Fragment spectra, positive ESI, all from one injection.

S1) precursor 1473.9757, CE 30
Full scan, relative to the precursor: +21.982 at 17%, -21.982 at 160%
274.9691 / 1.000 (C3H10NaO9P2+), 601.5187 / 0.372, 599.5034 / 0.352, 873.4644 / 0.337, 875.4807 / 0.335, 81.0699 / 0.201 (C6H9+), 95.0855 / 0.184 (C7H11+), 256.9585 / 0.184 (C3H8NaO8P2+), 1473.9744 / 0.115 (C81H144NaO17P2+ precursor), 109.1011 / 0.087 (C8H13+)
176.9924 / 0.084 (C3H7NaO5P+), 93.0698 / 0.066 (C7H9+), 195.0029 / 0.057 (C3H9NaO6P+), 79.0543 / 0.052 (C6H7+), 121.1012 / 0.052 (C9H13+), 123.1170 / 0.052 (C9H15+), 83.0856 / 0.047 (C6H11+), 135.1168 / 0.044 (C10H15+)
Probably CL 72:7, C81H144O17P2, as [M+Na]+. Confidence 0.74. It comes off at 558 s.

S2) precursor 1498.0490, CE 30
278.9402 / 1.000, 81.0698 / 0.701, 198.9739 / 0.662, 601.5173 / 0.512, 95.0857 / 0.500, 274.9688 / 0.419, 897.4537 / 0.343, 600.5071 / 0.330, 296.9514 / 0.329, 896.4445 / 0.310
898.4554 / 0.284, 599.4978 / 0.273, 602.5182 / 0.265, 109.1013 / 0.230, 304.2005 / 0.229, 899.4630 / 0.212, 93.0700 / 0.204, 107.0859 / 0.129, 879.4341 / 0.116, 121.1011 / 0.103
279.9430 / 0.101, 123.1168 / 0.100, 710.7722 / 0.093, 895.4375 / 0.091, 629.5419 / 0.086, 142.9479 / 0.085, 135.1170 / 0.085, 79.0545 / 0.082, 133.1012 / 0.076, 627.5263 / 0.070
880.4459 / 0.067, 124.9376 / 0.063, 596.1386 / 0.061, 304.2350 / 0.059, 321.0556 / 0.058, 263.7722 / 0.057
Low-mass fragments fit 135.1170 C10H15+, 133.1012 C10H13+, 123.1168 C9H15+, 121.1011 C9H13+, 109.1013 C8H13+, 107.0859 C8H11+, 95.0857 C7H11+, 93.0700 C7H9+, 81.0698 C6H9+, 79.0545 C6H7+. The spectrum may be mixed. It comes off at 558 s.

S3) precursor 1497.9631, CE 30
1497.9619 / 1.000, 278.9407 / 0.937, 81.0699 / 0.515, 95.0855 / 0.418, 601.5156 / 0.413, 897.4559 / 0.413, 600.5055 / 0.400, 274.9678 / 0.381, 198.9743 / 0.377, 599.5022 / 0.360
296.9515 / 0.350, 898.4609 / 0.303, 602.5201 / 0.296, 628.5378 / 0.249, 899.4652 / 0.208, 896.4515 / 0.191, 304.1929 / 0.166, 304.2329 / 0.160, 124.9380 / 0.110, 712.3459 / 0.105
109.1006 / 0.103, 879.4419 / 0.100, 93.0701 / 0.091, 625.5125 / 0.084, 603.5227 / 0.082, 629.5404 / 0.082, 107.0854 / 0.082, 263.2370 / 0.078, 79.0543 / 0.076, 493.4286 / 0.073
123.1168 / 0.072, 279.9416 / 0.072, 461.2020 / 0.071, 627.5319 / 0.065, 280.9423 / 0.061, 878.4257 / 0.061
Low-mass fragments fit 123.1168 C9H15+, 109.1006 C8H13+, 107.0854 C8H11+, 95.0855 C7H11+, 93.0701 C7H9+, 81.0699 C6H9+, 79.0543 C6H7+. The spectrum may be mixed. It comes off at 557 s.

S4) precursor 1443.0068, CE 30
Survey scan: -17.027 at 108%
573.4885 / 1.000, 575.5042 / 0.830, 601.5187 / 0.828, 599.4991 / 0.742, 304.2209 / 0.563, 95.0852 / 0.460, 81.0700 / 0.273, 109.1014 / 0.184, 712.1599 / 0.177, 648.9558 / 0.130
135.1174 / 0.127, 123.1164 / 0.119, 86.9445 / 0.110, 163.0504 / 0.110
Composition C79H146NO17P2+; not identified further. Some main peaks are unassigned, so the spectrum may be mixed. It comes off at 557 s.

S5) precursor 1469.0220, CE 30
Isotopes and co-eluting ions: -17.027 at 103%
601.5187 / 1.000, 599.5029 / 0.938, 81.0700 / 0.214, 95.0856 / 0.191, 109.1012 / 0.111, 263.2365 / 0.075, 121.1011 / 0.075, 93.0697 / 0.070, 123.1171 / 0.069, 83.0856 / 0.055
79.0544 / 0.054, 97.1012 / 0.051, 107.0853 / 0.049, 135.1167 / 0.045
Composition C81H148NO17P2+; not identified further. Some main peaks are unassigned, so the spectrum may be mixed. It comes off at 557 s.

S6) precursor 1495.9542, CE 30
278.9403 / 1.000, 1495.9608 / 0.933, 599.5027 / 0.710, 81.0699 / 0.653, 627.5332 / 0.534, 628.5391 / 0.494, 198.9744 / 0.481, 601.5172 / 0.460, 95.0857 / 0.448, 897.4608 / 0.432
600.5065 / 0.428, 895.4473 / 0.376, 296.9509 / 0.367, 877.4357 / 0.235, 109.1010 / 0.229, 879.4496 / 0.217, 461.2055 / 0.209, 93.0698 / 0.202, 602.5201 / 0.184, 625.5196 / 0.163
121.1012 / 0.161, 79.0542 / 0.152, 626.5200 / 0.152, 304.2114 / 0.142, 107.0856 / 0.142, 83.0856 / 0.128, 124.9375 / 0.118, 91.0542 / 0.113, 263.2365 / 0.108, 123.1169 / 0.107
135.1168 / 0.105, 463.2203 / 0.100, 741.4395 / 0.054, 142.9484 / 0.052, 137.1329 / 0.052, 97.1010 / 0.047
Low-mass fragments fit 137.1329 C10H17+, 135.1168 C10H15+, 123.1169 C9H15+, 121.1012 C9H13+, 109.1010 C8H13+, 107.0856 C8H11+, 95.0857 C7H11+, 93.0698 C7H9+, 91.0542 C7H7+, 83.0856 C6H11+, 81.0699 C6H9+, 79.0542 C6H7+. The spectrum may be mixed. It comes off at 558 s.

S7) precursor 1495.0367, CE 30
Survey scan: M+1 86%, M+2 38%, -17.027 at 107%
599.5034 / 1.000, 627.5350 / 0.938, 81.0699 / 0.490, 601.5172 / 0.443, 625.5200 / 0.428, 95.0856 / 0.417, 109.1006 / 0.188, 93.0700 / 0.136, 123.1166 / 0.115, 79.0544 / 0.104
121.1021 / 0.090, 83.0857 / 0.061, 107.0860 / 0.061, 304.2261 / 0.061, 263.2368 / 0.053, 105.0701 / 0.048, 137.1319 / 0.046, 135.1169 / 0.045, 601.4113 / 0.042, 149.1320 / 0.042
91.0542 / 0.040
Ion formula probably C83H150NO17P2+. Some main peaks are unassigned, so the spectrum may be mixed. It comes off at 558 s.

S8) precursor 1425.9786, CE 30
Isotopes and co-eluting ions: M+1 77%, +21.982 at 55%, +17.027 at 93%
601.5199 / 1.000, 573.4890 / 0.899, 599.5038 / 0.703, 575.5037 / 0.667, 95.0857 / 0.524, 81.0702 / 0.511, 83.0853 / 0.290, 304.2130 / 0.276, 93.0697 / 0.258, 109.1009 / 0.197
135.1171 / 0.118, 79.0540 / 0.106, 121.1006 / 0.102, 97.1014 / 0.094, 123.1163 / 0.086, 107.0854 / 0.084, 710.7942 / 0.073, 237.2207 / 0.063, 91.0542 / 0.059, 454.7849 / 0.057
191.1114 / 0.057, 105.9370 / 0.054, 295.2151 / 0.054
Composition C79H143O17P2+; not identified further. Some main peaks are unassigned, so the spectrum may be mixed. It comes off at 556 s.

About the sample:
Sample origin: Homo sapiens
MS platform: Thermo Q Exactive HF hybrid Orbitrap
This injection: method: reversed phase C18, positive mode; genotype: HADHA mutant; time: 12 days; material: iPSC-derived cardiomyocytes; mass range: highmz; treatment: fatty acid supplementation
Title: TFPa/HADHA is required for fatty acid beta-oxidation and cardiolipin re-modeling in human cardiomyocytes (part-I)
